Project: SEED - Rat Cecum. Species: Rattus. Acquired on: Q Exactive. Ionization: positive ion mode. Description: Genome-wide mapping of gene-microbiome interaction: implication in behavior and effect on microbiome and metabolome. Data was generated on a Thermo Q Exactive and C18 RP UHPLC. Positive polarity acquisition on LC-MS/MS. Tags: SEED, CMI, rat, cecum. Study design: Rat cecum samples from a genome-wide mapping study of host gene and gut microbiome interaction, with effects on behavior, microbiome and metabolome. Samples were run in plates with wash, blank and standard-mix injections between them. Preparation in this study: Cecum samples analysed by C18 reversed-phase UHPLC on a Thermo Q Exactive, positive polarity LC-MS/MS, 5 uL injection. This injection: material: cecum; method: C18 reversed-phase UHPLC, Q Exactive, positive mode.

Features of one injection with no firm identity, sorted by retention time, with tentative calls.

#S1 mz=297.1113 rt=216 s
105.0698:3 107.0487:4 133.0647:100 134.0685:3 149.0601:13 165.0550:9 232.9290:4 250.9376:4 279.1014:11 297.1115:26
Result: Ion formula C18H17O4+; adduct and structure open.
Peak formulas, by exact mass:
  133.0647: C9H9O+
  149.0601: C9H9O2+
  165.0550: C9H9O3+
  279.1014: C18H15O3+
  297.1115: C18H17O4+ (precursor)
Possible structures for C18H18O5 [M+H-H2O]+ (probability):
  4-Hydroxyenterolactone, O=C1OCC(Cc2cccc(O)c2)C1Cc1ccc(O)c(O)c1, p=0.24
  5-Hydroxyenterolactone, O=C1OCC(Cc2cccc(O)c2)C1Cc1cc(O)cc(O)c1, p=0.20
  6-Hydroxyenterolactone, O=C1OCC(Cc2cccc(O)c2)C1Cc1cc(O)ccc1O, p=0.09
  2-Hydroxyenterolactone, O=C1OCC(Cc2cccc(O)c2)C1Cc1cccc(O)c1O, p=0.04
  other, p=0.43

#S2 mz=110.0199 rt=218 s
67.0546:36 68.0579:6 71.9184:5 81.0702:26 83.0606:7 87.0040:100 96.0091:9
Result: Likely magnesium adduct ion: MgC2H4N3O+. This scan alone may not settle the call.

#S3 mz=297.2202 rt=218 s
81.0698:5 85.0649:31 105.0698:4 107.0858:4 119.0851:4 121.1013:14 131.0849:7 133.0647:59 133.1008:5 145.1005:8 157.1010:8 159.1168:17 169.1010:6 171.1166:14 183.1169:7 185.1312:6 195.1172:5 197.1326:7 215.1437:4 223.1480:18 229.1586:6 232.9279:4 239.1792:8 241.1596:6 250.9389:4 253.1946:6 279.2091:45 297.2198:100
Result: Ion formula probably C21H29O+.
Peak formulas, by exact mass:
  81.0698: C6H9+
  85.0649: C5H9O+
  105.0698: C8H9+
  107.0858: C8H11+
  119.0851: C9H11+
  121.1013: C9H13+
  131.0849: C10H11+
  133.0647: C9H9O+
  133.1008: C10H13+
  145.1005: C11H13+
  157.1010: C12H13+
  159.1168: C12H15+
  169.1010: C13H13+
  171.1166: C13H15+
  183.1169: C14H15+
  195.1172: C15H15+
  197.1326: C15H17+
  215.1437: C15H19O+
  223.1480: C17H19+
  229.1586: C16H21O+
  239.1792: C18H23+
  253.1946: C19H25+
  297.2198: C21H29O+ (precursor)
Possible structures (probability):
  7-Dehydropregnenolone, CC(=O)C1CCC2C3=CC=C4CC(O)CCC4(C)C3CCC12C as [M+H-H2O]+, p=0.30
  CC(=O)C1CCC2C3=CC=C4C=CCCC4(C)C3CCC12C as [M+H]+, p=0.12
  CC(=O)C1CCC2C3=CC=C4CCCC(O)C4(C)C3CCC12C as [M+H-H2O]+, p=0.04
  other, p=0.54

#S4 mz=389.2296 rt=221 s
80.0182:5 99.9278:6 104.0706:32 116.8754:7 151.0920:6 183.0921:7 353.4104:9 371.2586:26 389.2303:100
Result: Ion formula probably C21H34NaO5+. This scan alone may not settle the call.

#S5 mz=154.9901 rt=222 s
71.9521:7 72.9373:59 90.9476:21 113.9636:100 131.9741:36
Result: Likely inorganic or metal-containing ion.

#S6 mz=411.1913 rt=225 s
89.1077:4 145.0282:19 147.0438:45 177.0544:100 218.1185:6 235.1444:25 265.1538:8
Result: [M+H]+ of C23H26N2O5, probably COc1cc(C=CC(=O)NCCCCNC(=O)C=Cc2ccc(O)cc2)ccc1O. Class: Cinnamic acids and derivatives.
Peak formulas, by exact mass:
  89.1077: C4H13N2+
  145.0282: C9H5O2+
  147.0438: C9H7O2+ coumaroyl acylium
  177.0544: C10H9O3+ feruloyl acylium
  235.1444: C13H19N2O2+ (piece *NCCCCNC(=O)C=Cc1ccc(O)cc1)
  265.1538: C14H21N2O3+
Possible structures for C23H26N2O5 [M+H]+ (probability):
  COc1cc(C=CC(=O)NCCCCNC(=O)C=Cc2ccc(O)cc2)ccc1O, p=0.72
  Coumaroyl feruloylputrescine, COc1cc(C=CC(=O)N(CCCCN)C(=O)C=Cc2ccc(O)cc2)ccc1O, p=0.04
  other, p=0.24

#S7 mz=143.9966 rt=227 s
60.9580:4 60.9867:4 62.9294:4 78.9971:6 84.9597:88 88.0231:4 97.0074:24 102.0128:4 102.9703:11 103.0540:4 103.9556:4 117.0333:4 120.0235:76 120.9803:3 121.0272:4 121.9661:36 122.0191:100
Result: Likely inorganic or metal-containing ion. This scan alone may not settle the call.

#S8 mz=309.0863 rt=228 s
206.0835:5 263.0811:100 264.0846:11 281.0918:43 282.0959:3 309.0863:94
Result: [M+H]+ of C17H12N2O4, probably Flazin, O=C(O)c1cc2c([nH]c3ccccc32)c(-c2ccc(CO)o2)n1.
Peak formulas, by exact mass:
  263.0811: C16H11N2O2+
  281.0918: C16H13N2O3+
  309.0863: C17H13N2O4+ (precursor)
Possible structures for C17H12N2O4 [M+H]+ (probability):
  Flazin, O=C(O)c1cc2c([nH]c3ccccc32)c(-c2ccc(CO)o2)n1, p=0.75
  other, p=0.25

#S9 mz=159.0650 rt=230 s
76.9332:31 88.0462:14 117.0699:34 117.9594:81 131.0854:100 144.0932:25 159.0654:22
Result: Likely inorganic or metal-containing ion. This scan alone may not settle the call.

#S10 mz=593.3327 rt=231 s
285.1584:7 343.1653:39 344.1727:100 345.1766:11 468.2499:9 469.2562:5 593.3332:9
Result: Likely formula C33H44N4O6 ([M+H]+, ion C33H45N4O6+).
Peak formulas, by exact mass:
  343.1653: C19H23N2O4+
  344.1727: C19H24N2O4+•
  468.2499: C26H34N3O5+
  593.3332: C33H45N4O6+ (precursor)
Possible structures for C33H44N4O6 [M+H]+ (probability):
  CCC1=C(C)C(Cc2[nH]c(C=C3N=C(CC4NC(=O)C(C)C4CC)C(C)=C3CCC(=O)O)c(CCC(=O)O)c2C)NC1=O (in silico), p=0.16
  other, p=0.84

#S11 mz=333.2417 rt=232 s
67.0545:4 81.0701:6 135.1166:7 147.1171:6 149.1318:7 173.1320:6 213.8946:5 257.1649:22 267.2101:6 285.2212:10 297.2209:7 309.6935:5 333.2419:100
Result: Ion formula probably C21H33O3+.
Peak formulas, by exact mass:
  67.0545: C5H7+
  81.0701: C6H9+
  135.1166: C10H15+
  147.1171: C11H15+
  149.1318: C11H17+
  173.1320: C13H17+
  267.2101: C20H27+
  285.2212: C20H29O+
  297.2209: C21H29O+
  333.2419: C21H33O3+ (precursor)
Possible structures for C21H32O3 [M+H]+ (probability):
  CC12CCC3C(CCC4CC(CC(=O)O)=CCC43C)C1CCC2O, p=0.10
  CC(=O)C1(O)CCC2C3CCC4CC(O)=CCC4(C)C3CCC21C, p=0.08
  CC(=O)C1CCC2C3CC(=O)C4CC(C)(O)CCC4C3CCC12C, p=0.04
  other, p=0.78

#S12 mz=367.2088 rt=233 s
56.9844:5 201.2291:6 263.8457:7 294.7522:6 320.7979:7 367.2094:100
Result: Ion formula probably C18H32NaO6+. This scan alone may not settle the call.

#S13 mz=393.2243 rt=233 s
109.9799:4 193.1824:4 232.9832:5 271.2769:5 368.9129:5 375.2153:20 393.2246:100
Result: Likely formula C20H34O6 ([M+Na]+, ion C20H34NaO6+).

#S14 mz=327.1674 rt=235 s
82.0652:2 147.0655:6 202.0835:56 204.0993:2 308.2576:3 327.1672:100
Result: Likely formula C17H24N2O3 ([M+Na]+, ion C17H24N2NaO3+). This scan alone may not settle the call.
Peak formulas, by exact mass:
  202.0835: C10H13NNaO2+
  327.1672: C17H24N2NaO3+ (precursor)

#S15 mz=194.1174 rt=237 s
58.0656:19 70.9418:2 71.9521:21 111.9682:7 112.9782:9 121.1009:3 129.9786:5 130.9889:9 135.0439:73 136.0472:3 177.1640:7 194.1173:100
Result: Likely formula C11H16NO2 ([M]+, ion C11H16NO2+).
Peak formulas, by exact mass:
  58.0656: C3H8N+
  121.1009: C9H13+
  135.0439: C8H7O2+
  194.1173: C11H16NO2+ (precursor)
Possible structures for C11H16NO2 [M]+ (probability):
  (4-carboxyphenyl)methyl-trimethylazanium, C[N+](C)(C)Cc1ccc(C(=O)O)cc1, p=0.48
  (3-carboxyphenyl)methyl-trimethylazanium, C[N+](C)(C)Cc1cccc(C(=O)O)c1, p=0.03
  other, p=0.49

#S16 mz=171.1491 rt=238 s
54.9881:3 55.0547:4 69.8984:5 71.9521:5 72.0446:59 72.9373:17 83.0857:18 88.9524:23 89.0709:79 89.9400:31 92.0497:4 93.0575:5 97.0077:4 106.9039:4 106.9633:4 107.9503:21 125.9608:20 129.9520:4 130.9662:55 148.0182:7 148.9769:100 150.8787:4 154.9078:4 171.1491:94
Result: Ion formula probably C9H19N2O+.

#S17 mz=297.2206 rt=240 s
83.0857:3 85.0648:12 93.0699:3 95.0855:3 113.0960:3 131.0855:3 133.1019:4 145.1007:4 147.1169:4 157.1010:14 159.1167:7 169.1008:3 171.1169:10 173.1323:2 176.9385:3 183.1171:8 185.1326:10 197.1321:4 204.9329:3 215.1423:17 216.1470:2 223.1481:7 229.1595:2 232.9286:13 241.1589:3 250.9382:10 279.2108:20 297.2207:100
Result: Ion formula probably C21H29O+. This scan alone may not settle the call.
Peak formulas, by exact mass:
  83.0857: C6H11+
  85.0648: C5H9O+
  93.0699: C7H9+
  95.0855: C7H11+
  113.0960: C7H13O+
  131.0855: C10H11+
  133.1019: C10H13+
  145.1007: C11H13+
  147.1169: C11H15+
  157.1010: C12H13+
  159.1167: C12H15+
  169.1008: C13H13+
  171.1169: C13H15+
  173.1323: C13H17+
  183.1171: C14H15+
  185.1326: C14H17+
  197.1321: C15H17+
  215.1423: C15H19O+
  223.1481: C17H19+
  229.1595: C16H21O+
  241.1589: C17H21O+
  279.2108: C21H27+
  297.2207: C21H29O+ (precursor)

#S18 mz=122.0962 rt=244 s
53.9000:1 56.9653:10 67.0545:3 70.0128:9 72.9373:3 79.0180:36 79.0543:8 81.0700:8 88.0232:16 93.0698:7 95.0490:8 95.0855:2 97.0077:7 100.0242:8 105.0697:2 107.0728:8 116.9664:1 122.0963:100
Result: Likely formula C8H11N ([M+H]+, ion C8H12N+).

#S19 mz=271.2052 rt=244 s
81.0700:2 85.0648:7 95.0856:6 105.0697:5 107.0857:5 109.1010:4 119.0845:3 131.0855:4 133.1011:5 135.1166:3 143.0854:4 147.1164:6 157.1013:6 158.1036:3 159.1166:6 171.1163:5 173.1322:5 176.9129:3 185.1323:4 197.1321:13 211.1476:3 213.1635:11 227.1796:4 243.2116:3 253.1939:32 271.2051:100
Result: Ion formula C19H27O+; adduct and structure open.
Peak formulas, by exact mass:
  81.0700: C6H9+
  85.0648: C5H9O+
  95.0856: C7H11+
  105.0697: C8H9+
  107.0857: C8H11+
  109.1010: C8H13+
  119.0845: C9H11+
  131.0855: C10H11+
  133.1011: C10H13+
  135.1166: C10H15+
  143.0854: C11H11+
  147.1164: C11H15+
  157.1013: C12H13+
  159.1166: C12H15+
  171.1163: C13H15+
  173.1322: C13H17+
  185.1323: C14H17+
  197.1321: C15H17+
  211.1476: C16H19+
  213.1635: C16H21+
  227.1796: C17H23+
  271.2051: C19H27O+ (precursor)
Possible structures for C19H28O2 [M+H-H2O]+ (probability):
  CC12C=CC3C(CCC4CC(=O)CCC43C)C1CCC2O, p=0.30
  CC(=O)C1CCC2C1CCC1C3CCC(O)CC3=CCC12, p=0.05
  CC12CCC3C(CC=C4CCC(O)CC43C)C1CCC2=O, p=0.04
  other, p=0.61
